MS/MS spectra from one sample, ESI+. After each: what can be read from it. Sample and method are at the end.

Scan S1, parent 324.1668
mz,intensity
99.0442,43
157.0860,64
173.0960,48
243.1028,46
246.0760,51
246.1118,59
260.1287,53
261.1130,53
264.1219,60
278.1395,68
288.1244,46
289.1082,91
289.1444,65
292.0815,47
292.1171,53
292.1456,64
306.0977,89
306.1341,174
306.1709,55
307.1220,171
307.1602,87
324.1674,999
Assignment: Likely calcium adduct ion: CaC16H30NOS+. Retention time: 4.2 min.

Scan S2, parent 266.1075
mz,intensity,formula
134.0461,21,
182.0497,999,C6H8N5S+ from *Nc1nc(SC)nc2nc[nH]c12
192.1018,51,
194.0494,22,
206.1175,26,
231.0700,74,C11H11N4S+
234.0759,25,
234.1123,22,
248.0960,167,C11H14N5S+
248.1288,27,
266.1062,740,C11H16N5OS+ precursor
Assignment: Likely CSc1nc(NCC=C(C)CO)c2[nH]cnc2n1 (C11H15N5OS, [M+H]+). Likely class: Imidazopyrimidines. Retention time: 4.6 min.
Structure candidates for C11H15N5OS [M+H]+, most likely first: CSc1nc(NCC=C(C)CO)c2[nH]cnc2n1: 0.79 | other: 0.21

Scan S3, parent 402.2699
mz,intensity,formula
87.0442,45,C4H7O2+
89.0598,777,C4H9O2+
103.0754,999,C5H11O2+
133.0860,588,C6H13O3+
147.1017,370,C7H15O3+
177.1123,137,C8H17O4+
261.1122,41,
275.1279,41,
289.1074,41,
303.1227,69,
307.1179,45,
321.0965,41,
321.1334,86,
331.1176,52,
339.1073,34,
339.1439,44,
349.0912,35,
349.1284,112,
367.1010,53,
367.1390,132,
385.1537,47,
385.2433,246,C17H37O9+
Assignment: [M+NH4]+ of C17H36O9; a weak lead is COCCOCCOCCOCCOCCOCCOCCOCCO or something close to it. Retention time: 4.1 min.
Structure candidates for C17H36O9 [M+NH4]+, most likely first: COCCOCCOCCOCCOCCOCCOCCOCCO: 0.35 | other: 0.65

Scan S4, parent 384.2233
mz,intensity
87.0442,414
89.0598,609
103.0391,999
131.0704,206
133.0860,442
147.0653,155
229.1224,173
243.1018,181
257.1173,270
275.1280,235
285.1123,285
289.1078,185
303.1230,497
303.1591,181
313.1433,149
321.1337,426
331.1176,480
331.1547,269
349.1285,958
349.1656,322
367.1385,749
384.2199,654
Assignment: Low-mass fragments fit 147.0653 C6H11O4+, 133.0860 C6H13O3+, 131.0704 C6H11O3+, 103.0391 C4H7O3+, 89.0598 C4H9O2+, 87.0442 C4H7O2+. Often a marker: 133.0860 (polyethylene glycol unit), 89.0598 (polyethylene glycol unit); isomers are possible. Retention time: 4.3 min.

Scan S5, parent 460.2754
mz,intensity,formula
87.0442,154,C4H7O2+
89.0599,733,C4H9O2+ from *CCOCCO
103.0391,89,C4H7O3+
103.0754,86,C5H11O2+
117.0547,999,C5H9O3+
131.0702,45,C6H11O3+
133.0860,526,C6H13O3+ from *CCOCCOCCO
161.0813,120,C7H13O4+
177.1124,129,C8H17O4+ from *CCOCCOCCOCCO
301.1080,43,
333.1341,42,
347.1128,48,
361.1283,79,
365.1236,49,
379.1392,98,
389.1223,46,
397.1525,54,
407.1336,104,
407.1742,45,
415.2545,51,C18H39O10+
425.1405,97,
443.2469,81,
Assignment: Likely COC(=O)COCCOCCOCCOCCOCCOCCOCCOCCO (C19H38O11, [M+NH4]+). Likely class: Carboxylic acids and derivatives. Retention time: 4.4 min.
Structure candidates for C19H38O11 [M+NH4]+, most likely first: COC(=O)COCCOCCOCCOCCOCCOCCOCCOCCO: 0.70 | O=C(O)CCOCCOCCOCCOCCOCCOCCOCCOCCO: 0.05 | other: 0.25

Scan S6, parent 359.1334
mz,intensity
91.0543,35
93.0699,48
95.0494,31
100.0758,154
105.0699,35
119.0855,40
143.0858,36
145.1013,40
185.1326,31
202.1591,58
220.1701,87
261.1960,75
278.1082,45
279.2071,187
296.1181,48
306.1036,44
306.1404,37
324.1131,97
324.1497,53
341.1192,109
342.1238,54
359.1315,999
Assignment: Low-mass fragments fit 145.1013 C11H13+, 143.0858 C11H11+, 119.0855 C9H11+, 105.0699 C8H9+, 100.0758 C5H10NO+, 95.0494 C6H7O+, 93.0699 C7H9+, 91.0543 C7H7+. Often a marker: 91.0543 (benzyl or tropylium); isomers are possible. Retention time: 4.2 min.

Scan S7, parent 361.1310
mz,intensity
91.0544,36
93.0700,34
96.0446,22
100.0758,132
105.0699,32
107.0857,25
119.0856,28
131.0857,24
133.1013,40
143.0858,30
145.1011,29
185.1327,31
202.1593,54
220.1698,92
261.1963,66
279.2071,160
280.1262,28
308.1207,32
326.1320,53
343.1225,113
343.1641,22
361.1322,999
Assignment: Low-mass fragments fit 145.1011 C11H13+, 143.0858 C11H11+, 133.1013 C10H13+, 131.0857 C10H11+, 119.0856 C9H11+, 107.0857 C8H11+, 105.0699 C8H9+, 100.0758 C5H10NO+, 96.0446 C5H6NO+, 93.0700 C7H9+, 91.0544 C7H7+. Often a marker: 91.0544 (benzyl or tropylium); isomers are possible. Retention time: 4.2 min.

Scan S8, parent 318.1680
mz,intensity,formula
89.0598,999,C4H9O2+
107.0259,914,C4H8ClO+
133.0860,620,C6H13O3+
151.0522,589,C6H12ClO2+
177.1123,138,
195.0784,374,
213.0890,36,
239.1049,21,
257.1153,35,
283.1181,26,
301.1416,812,C12H26ClO6+
318.1707,22,C12H29ClNO6+ precursor
Assignment: [M+NH4]+ of C12H25ClO6; best candidate, uncertain: OCCOCCOCCOCCOCCOCCCl. Retention time: 4.4 min.
Structure candidates for C12H25ClO6 [M+NH4]+, most likely first: OCCOCCOCCOCCOCCOCCCl: 0.55 | other: 0.45

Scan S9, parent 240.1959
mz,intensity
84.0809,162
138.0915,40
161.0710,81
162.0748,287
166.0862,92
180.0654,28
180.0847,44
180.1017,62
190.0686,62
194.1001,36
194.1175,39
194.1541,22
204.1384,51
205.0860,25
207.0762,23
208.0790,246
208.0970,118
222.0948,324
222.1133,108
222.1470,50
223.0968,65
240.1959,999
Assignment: Ion formula probably C14H26NO2+. The call may need more than this one scan. Retention time: 4.1 min.

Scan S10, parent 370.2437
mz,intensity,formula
87.0442,139,C4H7O2+
89.0598,999,C4H9O2+
115.0754,37,
131.0704,40,
133.0860,586,C6H13O3+
177.1123,164,C8H17O4+
243.1017,35,
261.1125,37,
271.0970,35,
271.1332,47,
289.1075,74,
289.1438,63,
299.1281,33,
307.1181,79,
317.1022,61,
317.1387,92,
335.1129,139,
335.1498,126,
353.1240,111,
353.1611,74,
353.2174,63,C16H33O8+
370.2440,442,C16H36NO8+ precursor
Assignment: Ion formula probably C16H36NO8+. This ion alone may not settle the call. Retention time: 4.1 min.

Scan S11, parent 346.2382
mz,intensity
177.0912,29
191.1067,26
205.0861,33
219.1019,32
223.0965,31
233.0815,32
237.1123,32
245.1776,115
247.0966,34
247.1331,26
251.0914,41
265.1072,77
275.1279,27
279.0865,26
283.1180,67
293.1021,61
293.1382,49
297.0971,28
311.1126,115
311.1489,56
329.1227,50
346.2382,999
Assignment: Composition C21H32NO3+; not identified further. This scan alone may not settle the call. Retention time: 4.6 min.

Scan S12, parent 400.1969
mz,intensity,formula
87.0443,262,C4H7O2+
231.1017,201,
245.1176,230,
259.0967,237,
259.1329,210,C16H19O3+
273.1125,319,C16H17O4+
287.0919,210,C16H15O5+
287.1281,214,C17H19O4+
291.1229,293,C16H19O5+
301.1075,339,C17H17O5+
301.1437,448,C18H21O4+
305.1022,251,C16H17O6+
319.1179,607,C17H19O6+
319.1544,457,C18H23O5+
329.1386,331,C19H21O5+
337.1283,498,C17H21O7+
347.1123,490,
347.1496,657,C19H23O6+
365.1229,999,
365.1609,778,C19H25O7+
383.1338,580,
383.1718,331,
Assignment: Likely formula C19H26O8 ([M+NH4]+, ion C19H30NO8+). Retention time: 4.5 min.

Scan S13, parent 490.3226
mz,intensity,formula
87.0442,80,C4H7O2+
89.0599,905,C4H9O2+
95.0492,26,
103.0755,999,C5H11O2+ from *CCOCCOC
117.0911,33,
125.0598,21,
131.0706,34,
133.0861,623,C6H13O3+
147.1017,382,C7H15O3+ from *CCOCCOCCOC
167.0711,21,
177.1125,154,C8H17O4+
221.1380,23,
345.1339,20,
373.1268,22,
391.1389,34,
405.1146,22,
409.1497,37,
419.1245,24,
437.1403,44,
455.1535,37,
473.2960,126,C21H45O11+
Assignment: Likely COCCOCCOCCOCCOCCOCCOCCOCCOCCOCCO (C21H44O11, [M+NH4]+). Likely class: Organooxygen compounds. Retention time: 4.4 min.
Structure candidates for C21H44O11 [M+NH4]+, most likely first: COCCOCCOCCOCCOCCOCCOCCOCCOCCOCCO: 0.74 | other: 0.26

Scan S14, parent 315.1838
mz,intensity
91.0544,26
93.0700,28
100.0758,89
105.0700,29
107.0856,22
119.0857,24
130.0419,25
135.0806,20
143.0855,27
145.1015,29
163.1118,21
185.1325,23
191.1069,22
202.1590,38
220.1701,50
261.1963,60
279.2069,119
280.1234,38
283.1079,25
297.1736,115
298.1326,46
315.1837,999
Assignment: Neutral losses: H2O to 297.1736, HCl to 279.2069. Low-mass fragments fit 163.1118 C11H15O+, 145.1015 C11H13+, 143.0855 C11H11+, 135.0806 C9H11O+, 119.0857 C9H11+, 107.0856 C8H11+, 105.0700 C8H9+, 100.0758 C5H10NO+, 93.0700 C7H9+, 91.0544 C7H7+. Often a marker: 91.0544 (benzyl or tropylium); isomers are possible. Retention time: 4.0 min.

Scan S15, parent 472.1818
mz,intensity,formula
285.1124,286,
299.1283,307,C18H19O4+
327.1225,306,C19H19O5+
331.1178,370,C18H19O6+
345.1339,367,C19H21O6+
355.1545,301,
359.1120,312,C19H19O7+
359.1501,321,C20H23O6+
363.1444,269,C19H23O7+
373.1279,550,C20H21O7+
373.1663,429,
377.1213,457,
391.1389,703,C20H23O8+
391.1775,279,
401.1133,309,
401.1663,353,
409.1490,471,C20H25O9+
419.1324,662,
419.1719,617,
437.1372,999,
437.1889,355,
455.1497,335,
Assignment: Likely formula C21H26O11 ([M+NH4]+, ion C21H30NO11+). Retention time: 4.5 min.

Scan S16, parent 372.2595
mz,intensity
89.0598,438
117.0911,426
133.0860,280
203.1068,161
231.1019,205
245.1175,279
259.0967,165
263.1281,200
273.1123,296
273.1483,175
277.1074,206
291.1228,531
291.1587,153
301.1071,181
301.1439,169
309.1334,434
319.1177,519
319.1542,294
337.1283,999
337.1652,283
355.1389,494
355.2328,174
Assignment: Likely formula C16H34O8 ([M+NH4]+, ion C16H38NO8+). Some main peaks are unassigned, so the spectrum may be mixed. Retention time: 4.4 min.

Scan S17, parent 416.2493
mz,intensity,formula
87.0442,87,C4H7O2+
89.0598,375,C4H9O2+
103.0390,54,C4H7O3+
103.0754,57,C5H11O2+
117.0546,999,C5H9O3+
131.0703,30,
133.0860,257,C6H13O3+
161.0810,95,C7H13O4+
177.1122,60,C8H17O4+
289.1094,21,
317.1413,25,
335.1153,33,
335.1522,25,
345.1368,20,
353.1263,21,
363.1095,25,
363.1474,34,
381.1208,37,
381.1587,39,
399.2210,70,
416.2496,31,C17H38NO10+ precursor
Assignment: [M+NH4]+ of C17H34O10; a weak lead is COC(=O)COCCOCCOCCOCCOCCOCCOCCO or something close to it. Likely class: Carboxylic acids and derivatives. Retention time: 4.2 min.
Structure candidates for C17H34O10 [M+NH4]+, most likely first: COC(=O)COCCOCCOCCOCCOCCOCCOCCO: 0.38 | other: 0.62

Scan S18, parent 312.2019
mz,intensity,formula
87.0442,85,C4H7O2+
89.0598,37,
101.0598,999,C5H9O2+
117.0547,23,
163.1330,34,
189.0912,27,
203.1069,38,
205.1225,26,
231.1021,49,
231.1381,28,
234.1125,29,
248.1295,34,
249.1121,59,
259.0971,32,
259.1334,28,
276.1252,31,
277.1079,110,
277.1440,52,
280.1190,23,
294.1339,81,
295.1185,127,
295.1545,38,
Assignment: Likely formula C13H26O7 ([M+NH4]+, ion C13H30NO7+). This scan alone may not settle the call. Retention time: 4.4 min.

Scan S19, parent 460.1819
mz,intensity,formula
89.0598,799,C4H9O2+
99.0441,559,C5H7O2+
103.0389,393,C4H7O3+
133.0860,556,C6H13O3+
255.1029,284,
283.1757,299,
301.1072,360,C17H17O5+
315.1224,357,C18H19O5+
319.1178,395,C17H19O6+
333.1332,467,C18H21O6+
343.1174,387,C19H19O6+
347.1124,476,C18H19O7+
361.1281,671,C19H21O7+
365.1233,404,C18H21O8+
379.1384,798,C19H23O8+
389.1179,479,
389.1606,296,
393.1185,290,C19H21O9+
397.1533,424,
407.1311,999,
407.1737,292,
425.1449,971,C20H25O10+
Assignment: Likely formula C20H26O11 ([M+NH4]+, ion C20H30NO11+). Retention time: 4.1 min.

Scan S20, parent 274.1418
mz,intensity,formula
89.0599,932,C4H9O2+ from *CCOCCO
107.0259,904,C4H8ClO+ from *CCOCCCl
133.0860,607,C6H13O3+ from *CCOCCOCCO
151.0522,574,
165.0910,22,
169.0627,69,C6H14ClO3+ from *OCCOCCOCCCl
177.1124,50,C8H17O4+ from *CCOCCOCCOCCO
179.0704,26,
179.1067,24,
193.0865,31,
195.0785,244,C8H16ClO3+ from *CCOCCOCCOCCCl
211.0965,40,
213.0891,44,C8H18ClO4+ from *OCCOCCOCCOCCCl
221.0817,30,
221.1172,37,
239.0921,57,
239.1285,56,
257.1156,999,C10H22ClO5+
Assignment: Likely 2-[2-[2-[2-(2-chloroethoxy)ethoxy]ethoxy]ethoxy]ethanol, OCCOCCOCCOCCOCCCl (C10H21ClO5, [M+NH4]+). Likely class: Organooxygen compounds. Retention time: 4.0 min.
Structure candidates for C10H21ClO5 [M+NH4]+, most likely first: 2-[2-[2-[2-(2-chloroethoxy)ethoxy]ethoxy]ethoxy]ethanol, OCCOCCOCCOCCOCCCl: 0.72 | other: 0.28

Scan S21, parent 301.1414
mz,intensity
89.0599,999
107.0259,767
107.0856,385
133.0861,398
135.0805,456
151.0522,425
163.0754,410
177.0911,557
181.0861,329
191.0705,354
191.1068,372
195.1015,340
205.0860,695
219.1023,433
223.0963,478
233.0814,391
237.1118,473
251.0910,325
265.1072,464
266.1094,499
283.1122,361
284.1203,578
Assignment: Likely calcium adduct ion: CaC10H26N2O4Na+. Retention time: 4.4 min.

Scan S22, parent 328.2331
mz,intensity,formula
89.0598,852,C4H9O2+
117.0911,999,C6H13O2+
133.0860,557,C6H13O3+
161.1174,199,C8H17O3+
177.1122,128,C8H17O4+
205.0860,41,
219.1017,61,
229.1223,55,
233.0813,40,
247.0963,97,
247.1328,77,
250.1078,45,
265.1070,115,
275.0915,86,
275.1278,108,
282.1336,39,
293.1020,191,
293.1382,154,
310.1287,78,
311.1124,181,
311.1496,121,
311.2064,515,C14H31O7+
Assignment: Likely formula C14H30O7 ([M+NH4]+, ion C14H34NO7+). Likely class: Organooxygen compounds. This scan alone may not settle the call. Retention time: 4.2 min.
Structure candidates for C14H30O7 [M+NH4]+, most likely first: COCCOCCOCCOCCOCCOCCOC: 0.29 | COCCOCCOCCOCCCOCCOCCO: 0.05 | OCCOCCOCCCOCCCOCCOCCO: 0.05 | other: 0.61

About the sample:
Source given for the study: Ocean Environmental Samples
MS platform: Q Exactive
Study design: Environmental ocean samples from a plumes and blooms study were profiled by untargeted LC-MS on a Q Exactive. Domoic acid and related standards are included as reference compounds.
Method: Q Exactive LC-MS
Project: 220420 PlumesBlooms EnvMetabOrbi
